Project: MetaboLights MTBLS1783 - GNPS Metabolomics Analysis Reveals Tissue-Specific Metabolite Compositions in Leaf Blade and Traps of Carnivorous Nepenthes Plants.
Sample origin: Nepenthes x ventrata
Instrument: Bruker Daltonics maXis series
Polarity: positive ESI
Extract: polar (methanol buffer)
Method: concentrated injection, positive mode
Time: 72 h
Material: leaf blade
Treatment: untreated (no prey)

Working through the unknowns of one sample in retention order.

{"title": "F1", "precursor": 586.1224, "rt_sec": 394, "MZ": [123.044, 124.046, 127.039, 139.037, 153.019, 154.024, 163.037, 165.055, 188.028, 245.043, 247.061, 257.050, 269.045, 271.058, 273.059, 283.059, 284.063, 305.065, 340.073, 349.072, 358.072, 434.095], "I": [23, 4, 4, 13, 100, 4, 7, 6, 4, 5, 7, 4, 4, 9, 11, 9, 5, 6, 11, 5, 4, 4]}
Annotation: Ion formula probably C24H28NO14S+. A better scan would help confirm this.

{"title": "F2", "precursor": 289.0703, "rt_sec": 394, "MZ": [77.046, 91.052, 93.035, 107.047, 117.029, 118.038, 123.043, 131.049, 134.955, 135.043, 139.040, 140.037, 143.070, 147.045, 151.040, 165.053, 173.064, 176.038, 185.059, 197.058, 261.072, 271.060], "I": [5, 5, 7, 9, 5, 5, 100, 7, 5, 58, 66, 7, 5, 8, 11, 10, 8, 5, 7, 5, 7, 5], "annotation": ["", "", "", "", "", "", "C7H7O2+", "C9H7O+", "", "C8H7O2+", "", "", "", "", "", "C9H9O3+", "", "", "C12H9O2+", "C13H9O2+ loss of C2H4O4", "", "C15H11O5+ loss of H2O"]}
Annotation: Composition C15H13O6+; not identified further. A better scan would help confirm this.

{"title": "F3", "precursor": 586.1215, "rt_sec": 394, "MZ": [123.044, 127.036, 139.039, 140.042, 143.030, 147.046, 153.018, 153.053, 154.021, 163.040, 245.047, 247.060, 269.045, 271.061, 273.054, 275.056, 283.059, 287.056, 289.069, 305.069, 340.078, 349.076], "I": [18, 5, 12, 4, 3, 4, 100, 3, 6, 14, 6, 7, 4, 6, 5, 5, 10, 8, 4, 3, 6, 3], "annotation": ["C7H7O2+", "", "C7H7O3+", "", "", "", "C7H5O4+", "", "", "", "C10H13O5S+", "C13H11O5+", "", "C12H15O5S+", "", "C11H15O6S+", "C16H11O5+", "C15H11O6+", "", "", "C22H14NOS+", ""]}
Annotation: Ion formula probably C24H28NO14S+. A better scan would help confirm this.

{"title": "F4", "precursor": 494.1217, "rt_sec": 400, "MZ": [84.044, 130.051, 216.067, 217.031, 218.034, 219.011, 221.026, 229.035, 244.044, 245.027, 246.027, 262.054, 273.023, 274.028, 301.065, 347.071, 348.059, 349.070, 365.082, 399.071, 419.091, 494.120], "I": [10, 8, 36, 10, 8, 16, 16, 9, 58, 46, 15, 32, 16, 11, 8, 100, 9, 16, 34, 8, 16, 17], "annotation": ["C4H6NO+", "", "", "C12H9O2S+", "", "C11H7O3S+", "C11H9O3S+", "", "C9H10NO7+", "C13H9O3S+", "", "C9H12NO8+", "C10H9O9+", "", "C11H13N2O8+", "C19H13N3O2S+•", "C18H10N3O5+", "", "C19H15N3O3S+•", "", "C19H19N2O7S+ loss of C2H5NO2", "C21H24N3O9S+ (precursor)"]}
Annotation: C21H24N3O9S+; most likely C21H23N3O9S as [M+H]+. No structure assigned. Likely class: Carboxylic acids and derivatives.
Ranked candidates for C21H23N3O9S [M+H]+: CC1=C(SCC(NC(=O)CCC(N)C(=O)O)C(=O)NCC(=O)O)C(=O)c2c(O)cccc2C1=O 0.50; other 0.50

{"title": "F5", "precursor": 494.1208, "rt_sec": 400, "MZ": [153.017, 175.038, 189.055, 204.064, 216.067, 217.032, 217.068, 219.016, 228.063, 235.038, 244.041, 245.025, 247.028, 247.069, 251.042, 255.009, 262.052, 347.068, 348.070, 365.078, 419.092, 494.124], "I": [24, 18, 14, 13, 43, 17, 17, 12, 15, 14, 73, 72, 13, 13, 12, 12, 27, 100, 41, 18, 19, 41], "annotation": ["C5H3N3O3+•", "C10H7O3+", "", "C11H10NO3+", "", "C12H9O2S+", "", "C4H11O8S+", "C5H14N3O5S+", "", "", "C13H9O3S+", "", "C9H13NO7+•", "C11H9NO6+•", "", "C13H12NO3S+", "C16H15N2O5S+", "", "C16H17N2O6S+", "", "C21H24N3O9S+ (precursor)"]}
Annotation: C21H24N3O9S+; most likely C21H23N3O9S as [M+H]+. No structure assigned. Likely class: Carboxylic acids and derivatives.
Ranked candidates for C21H23N3O9S [M+H]+: CC1=C(SCC(NC(=O)CCC(N)C(=O)O)C(=O)NCC(=O)O)C(=O)c2c(O)cccc2C1=O 0.50; other 0.50

{"title": "F6", "precursor": 494.1225, "rt_sec": 401, "MZ": [84.043, 113.024, 155.030, 175.018, 185.059, 201.052, 216.065, 217.032, 219.011, 244.043, 245.026, 246.001, 246.029, 262.052, 263.054, 273.021, 347.070, 348.075, 349.062, 365.081, 419.093, 494.125], "I": [16, 7, 7, 7, 7, 9, 31, 10, 23, 47, 62, 7, 10, 38, 9, 15, 100, 16, 11, 20, 12, 16], "annotation": ["C4H6NO+", "C5H5O3+", "C2H7N2O6+", "", "", "", "C12H10NO3+", "", "", "C13H10NO2S+", "C13H9O3S+", "", "", "C13H12NO3S+", "", "C14H9O4S+", "C16H15N2O5S+", "", "C19H13N2O3S+", "C16H17N2O6S+", "C18H17N3O9+•", "C21H24N3O9S+ (precursor)"]}
Annotation: C21H24N3O9S+; most likely C21H23N3O9S as [M+H]+. No structure assigned. Likely class: Carboxylic acids and derivatives.
Ranked candidates for C21H23N3O9S [M+H]+: CC1=C(SCC(NC(=O)CCC(N)C(=O)O)C(=O)NCC(=O)O)C(=O)c2c(O)cccc2C1=O 0.50; other 0.50

{"title": "F7", "precursor": 417.1550, "rt_sec": 401, "MZ": [78.046, 79.055, 99.919, 106.042, 115.053, 117.074, 123.044, 124.051, 125.057, 132.055, 138.032, 145.063, 155.060, 167.070, 168.073, 173.062, 174.068, 175.073, 181.050, 233.078, 387.144, 417.155], "I": [9, 4, 4, 7, 9, 10, 14, 5, 4, 6, 4, 13, 26, 100, 13, 15, 5, 4, 18, 7, 14, 43], "annotation": ["", "", "", "", "C9H7+", "", "C7H7O2+", "", "", "", "", "C10H9O+", "", "C9H11O3+", "", "", "", "", "", "", "C21H23O7+ loss of CH2O", "C22H25O8+ (precursor)"]}
Annotation: C22H25O8+; most likely C22H24O8 as [M+H]+. No structure assigned. A better scan would help confirm this.

{"title": "F8", "precursor": 713.1508, "rt_sec": 402, "MZ": [123.044, 123.079, 139.038, 153.018, 163.040, 205.055, 229.052, 230.050, 255.071, 259.059, 265.050, 271.062, 272.064, 283.059, 287.053, 288.058, 299.053, 409.091, 410.096, 421.094, 442.068, 543.123], "I": [23, 12, 9, 40, 7, 7, 11, 6, 8, 35, 11, 22, 10, 91, 17, 10, 27, 100, 38, 10, 6, 10], "annotation": ["C7H7O2+", "C8H11O+", "C7H7O3+", "C7H5O4+", "", "", "", "", "", "C14H11O5+", "C16H9O4+", "", "", "C16H11O5+", "C15H11O6+", "", "C16H11O6+", "C22H17O8+", "", "", "", ""]}
Annotation: C37H29O15+; most likely C37H28O15 as [M+H]+. No structure assigned.

{"title": "F9", "precursor": 713.1519, "rt_sec": 403, "MZ": [123.046, 124.047, 140.040, 153.017, 180.043, 235.031, 255.067, 259.057, 271.061, 272.064, 273.071, 283.061, 283.984, 284.059, 287.056, 288.056, 295.062, 299.054, 300.056, 391.073, 409.092, 410.096], "I": [16, 11, 8, 50, 9, 9, 8, 28, 26, 12, 8, 96, 8, 12, 42, 11, 13, 49, 11, 9, 100, 42], "annotation": ["", "", "", "C7H5O4+", "", "", "", "", "C15H11O5+", "", "", "C16H11O5+", "", "", "C15H11O6+", "", "", "C16H11O6+", "", "", "C22H17O8+", ""]}
Annotation: C37H29O15+; most likely C37H28O15 as [M+H]+. No structure assigned.

{"title": "F10", "precursor": 387.1436, "rt_sec": 403, "MZ": [81.032, 83.046, 94.042, 106.039, 115.058, 122.034, 124.039, 125.096, 137.060, 138.057, 149.055, 176.046, 178.029, 181.049, 218.069, 239.071, 266.091, 279.060, 308.117, 309.103, 357.129, 387.143], "I": [5, 9, 6, 5, 8, 9, 5, 7, 100, 6, 6, 7, 6, 6, 6, 6, 7, 5, 5, 5, 15, 22], "annotation": ["C5H5O+", "", "", "", "", "", "", "C8H13O+", "C8H9O2+", "", "", "", "", "C9H9O4+", "", "C15H11O3+", "", "", "", "", "", "C21H23O7+ (precursor)"]}
Annotation: C21H23O7+; most likely C21H22O7 as [M+H]+. No structure assigned. A better scan would help confirm this.

{"title": "F11", "precursor": 729.1461, "rt_sec": 405, "MZ": [105.076, 123.044, 127.038, 128.043, 139.040, 153.018, 153.053, 154.020, 163.040, 164.041, 243.063, 243.101, 247.060, 269.036, 271.054, 275.053, 287.058, 288.059, 289.068, 290.071, 409.084, 421.088], "I": [8, 27, 24, 7, 14, 100, 8, 18, 15, 13, 11, 7, 20, 10, 24, 16, 20, 9, 15, 11, 7, 8], "annotation": ["", "C7H7O2+", "C6H7O3+", "", "", "C7H5O4+", "", "", "", "", "C14H11O4+", "C15H15O3+", "C13H11O5+", "", "", "C14H11O6+", "", "", "C15H13O6+", "", "", ""]}
Annotation: C37H29O16+; most likely C37H28O16 as [M+H]+. No structure assigned.

{"title": "F12", "precursor": 729.1456, "rt_sec": 405, "MZ": [123.043, 127.038, 135.043, 139.040, 153.017, 163.038, 177.058, 179.034, 245.042, 247.061, 248.063, 271.058, 273.081, 275.054, 287.053, 289.076, 291.087, 311.064, 409.091, 439.114, 441.089, 559.129], "I": [15, 14, 10, 19, 100, 24, 10, 7, 9, 21, 11, 21, 8, 10, 9, 9, 6, 6, 8, 6, 8, 8], "annotation": ["C7H7O2+", "C6H7O3+", "C8H7O2+", "", "C7H5O4+", "C9H7O3+", "", "C9H7O4+", "", "", "", "C15H11O5+", "", "C14H11O6+", "C15H11O6+", "", "C15H15O6+", "", "C22H17O8+", "C27H19O6+", "", ""]}
Annotation: C37H29O16+; most likely C37H28O16 as [M+H]+. No structure assigned.

{"title": "F13", "precursor": 305.1021, "rt_sec": 406, "MZ": [94.045, 95.048, 107.049, 111.044, 115.050, 119.048, 122.036, 135.044, 137.059, 138.066, 139.038, 140.041, 142.061, 144.052, 147.043, 147.071, 153.028, 162.034, 175.078, 193.046, 221.081, 305.102], "I": [6, 5, 5, 7, 4, 6, 10, 4, 58, 5, 100, 10, 5, 6, 16, 5, 4, 6, 6, 6, 7, 4], "annotation": ["", "C6H7O+", "C7H7O+", "C6H7O2+", "", "C8H7O+", "", "", "C8H9O2+", "", "C7H7O3+", "", "", "", "C9H7O2+", "", "", "", "", "", "C12H13O4+ loss of C4H4O2", "C16H17O6+ (precursor)"]}
Annotation: Tentatively Symplocosidin, COc1cc(C2Oc3cc(O)cc(O)c3CC2O)ccc1O (C16H16O6, [M+H]+). Likely class: Flavonoids.
Ranked candidates for C16H16O6 [M+H]+: Symplocosidin, COc1cc(C2Oc3cc(O)cc(O)c3CC2O)ccc1O 0.53; 4'-O-Methylcatechin, COc1ccc(C2Oc3cc(O)cc(O)c3CC2O)cc1O 0.10; other 0.37

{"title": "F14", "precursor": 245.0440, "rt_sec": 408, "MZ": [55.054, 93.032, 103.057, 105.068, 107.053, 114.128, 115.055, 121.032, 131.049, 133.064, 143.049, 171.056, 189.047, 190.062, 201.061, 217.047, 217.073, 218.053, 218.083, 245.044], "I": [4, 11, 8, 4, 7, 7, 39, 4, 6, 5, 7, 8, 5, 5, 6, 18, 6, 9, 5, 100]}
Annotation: Composition C13H9O5+; not identified further. May be an in-source fragment.

{"title": "F15", "precursor": 586.1222, "rt_sec": 408, "MZ": [117.034, 123.046, 125.023, 127.039, 128.040, 153.018, 153.040, 154.021, 171.027, 217.049, 241.057, 273.056, 283.059, 287.058, 288.052, 289.070, 299.057, 349.058, 389.088, 409.092, 427.101, 442.085], "I": [9, 14, 8, 9, 9, 100, 11, 8, 8, 10, 10, 13, 17, 19, 9, 13, 9, 10, 9, 12, 16, 11], "annotation": ["", "", "C6H5O3+", "C6H7O3+", "", "C7H5O4+", "", "", "C11H7S+", "C12H9O4+", "C10H11NO6+•", "C15H13O3S+", "C16H11O5+", "C12H15O6S+", "C11H14NO6S+", "C15H13O6+", "C13H15O6S+", "", "C16H21O9S+", "", "C22H19O9+", ""]}
Annotation: Ion formula probably C24H28NO14S+.

{"title": "F16", "precursor": 729.1477, "rt_sec": 409, "MZ": [123.045, 127.040, 135.046, 139.037, 151.039, 153.018, 154.021, 163.039, 247.060, 248.065, 259.058, 269.043, 271.059, 272.063, 287.055, 289.073, 290.076, 301.073, 407.077, 419.072, 441.082, 559.121], "I": [16, 9, 6, 6, 5, 100, 10, 14, 25, 5, 4, 4, 17, 7, 7, 13, 4, 4, 7, 5, 6, 8], "annotation": ["", "", "", "", "C8H7O3+", "C7H5O4+", "", "C9H7O3+", "C13H11O5+", "", "", "C15H9O5+", "C15H11O5+", "", "C15H11O6+", "", "", "", "C22H15O8+", "C23H15O8+", "C22H17O10+", "C30H23O11+"]}
Annotation: C37H29O16+; most likely C37H28O16 as [M+H]+. No structure assigned.

{"title": "F17", "precursor": 729.1446, "rt_sec": 410, "MZ": [123.044, 127.038, 139.039, 153.018, 154.021, 163.039, 245.045, 247.059, 263.048, 271.059, 272.062, 283.059, 287.057, 289.071, 313.071, 315.051, 389.065, 407.075, 409.095, 441.085, 578.120, 729.149], "I": [14, 9, 13, 100, 9, 9, 4, 19, 4, 20, 6, 4, 16, 11, 6, 4, 4, 8, 4, 6, 7, 5], "annotation": ["C7H7O2+", "C6H7O3+", "C7H7O3+", "C7H5O4+", "", "C9H7O3+", "", "C13H11O5+", "", "C15H11O5+", "", "", "", "C15H13O6+", "C17H13O6+", "", "C22H13O7+", "C22H15O8+", "", "", "", "C37H29O16+ (precursor)"]}
Annotation: C37H29O16+; most likely C37H28O16 as [M+H]+. No structure assigned.

{"title": "F18", "precursor": 729.1437, "rt_sec": 410, "MZ": [123.043, 127.038, 151.039, 153.018, 154.021, 163.038, 179.035, 229.052, 247.060, 248.065, 271.060, 287.056, 289.072, 301.074, 313.070, 401.075, 407.076, 409.093, 433.094, 441.080, 559.119, 729.144], "I": [12, 17, 4, 100, 7, 19, 4, 5, 15, 5, 15, 7, 14, 5, 7, 4, 8, 5, 4, 4, 6, 5], "annotation": ["C7H7O2+", "C6H7O3+", "", "C7H5O4+", "", "C9H7O3+", "", "", "C13H11O5+", "", "C15H11O5+", "C15H11O6+", "", "", "C17H13O6+", "", "C22H15O8+", "", "", "C22H17O10+", "C30H23O11+", "C37H29O16+ (precursor)"]}
Annotation: C37H29O16+; most likely C37H28O16 as [M+H]+. No structure assigned.

{"title": "F19", "precursor": 745.1798, "rt_sec": 411, "MZ": [123.044, 127.038, 139.040, 151.041, 163.038, 165.053, 167.033, 179.036, 245.047, 247.107, 259.059, 271.060, 273.073, 275.055, 283.060, 287.057, 289.070, 301.068, 409.092, 410.098, 427.095, 745.173], "I": [27, 100, 33, 18, 22, 10, 60, 27, 11, 10, 18, 10, 18, 34, 34, 26, 39, 30, 14, 21, 15, 17], "annotation": ["C7H7O2+", "C6H7O3+", "", "", "C9H7O3+", "C9H9O3+", "C8H7O4+", "", "", "", "C14H11O5+", "C15H11O5+", "", "C14H11O6+", "C16H11O5+", "", "C15H13O6+", "", "C22H17O8+", "C22H18O8+•", "C29H15O4+", "C38H33O16+ (precursor)"]}
Annotation: C38H33O16+; most likely C38H32O16 as [M+H]+. No structure assigned.

{"title": "F20", "precursor": 539.1535, "rt_sec": 412, "MZ": [85.028, 91.053, 97.027, 108.982, 127.036, 133.047, 136.066, 145.051, 263.073, 290.084, 299.054, 301.077, 302.984, 303.108, 359.092, 360.098, 361.105, 362.079, 376.090, 377.101, 378.111, 406.073], "I": [15, 7, 11, 6, 7, 7, 7, 16, 8, 9, 7, 10, 6, 9, 29, 24, 8, 41, 9, 100, 6, 7], "annotation": ["C4H5O2+", "C7H7+", "", "", "", "", "", "", "", "", "C16H11O6+", "", "", "C13H19O8+", "C22H15O5+", "C22H16O5+•", "C22H17O5+", "C21H14O6+•", "", "C22H17O6+", "", ""]}
Annotation: Ion formula probably C28H27O11+.

{"title": "F21", "precursor": 494.1205, "rt_sec": 412, "MZ": [84.044, 129.067, 189.057, 198.056, 212.073, 216.065, 219.009, 219.045, 221.005, 244.043, 245.025, 246.049, 247.036, 255.008, 262.053, 310.042, 316.072, 347.067, 348.071, 365.080, 419.092, 494.123], "I": [23, 15, 8, 8, 15, 34, 42, 10, 8, 62, 40, 8, 16, 9, 24, 8, 8, 100, 18, 18, 13, 24], "annotation": ["C4H6NO+", "", "C8H13O3S+", "", "C10H14NO2S+", "", "C11H7O3S+", "C3H11N2O9+", "", "C9H10NO7+", "C13H9O3S+", "", "", "", "C13H12NO3S+", "", "", "", "", "C16H17N2O6S+", "C18H17N3O9+•", "C21H24N3O9S+ (precursor)"]}
Annotation: C21H24N3O9S+; most likely C21H23N3O9S as [M+H]+. No structure assigned. Likely class: Carboxylic acids and derivatives.
Ranked candidates for C21H23N3O9S [M+H]+: CC1=C(SCC(NC(=O)CCC(N)C(=O)O)C(=O)NCC(=O)O)C(=O)c2c(O)cccc2C1=O 0.50; other 0.50

{"title": "F22", "precursor": 494.1223, "rt_sec": 413, "MZ": [80.048, 84.046, 153.067, 185.040, 210.058, 216.066, 217.031, 219.010, 229.075, 233.027, 244.042, 245.027, 246.031, 246.057, 255.011, 262.053, 263.057, 347.069, 348.059, 349.084, 365.081, 494.122], "I": [10, 18, 13, 11, 12, 36, 21, 13, 12, 10, 46, 100, 27, 33, 10, 37, 10, 94, 20, 19, 20, 31], "annotation": ["", "", "", "", "C10H12NO2S+", "C12H10NO3+", "C12H9O2S+", "C11H7O3S+", "C16H9N2+", "C12H9O3S+", "C13H10NO2S+", "", "", "", "", "C13H12NO3S+", "", "C16H15N2O5S+", "C18H10N3O5+", "C16H17N2O5S+", "", "C21H24N3O9S+ (precursor)"]}
Annotation: C21H24N3O9S+; most likely C21H23N3O9S as [M+H]+. No structure assigned. Likely class: Carboxylic acids and derivatives.
Ranked candidates for C21H23N3O9S [M+H]+: CC1=C(SCC(NC(=O)CCC(N)C(=O)O)C(=O)NCC(=O)O)C(=O)c2c(O)cccc2C1=O 0.50; other 0.50
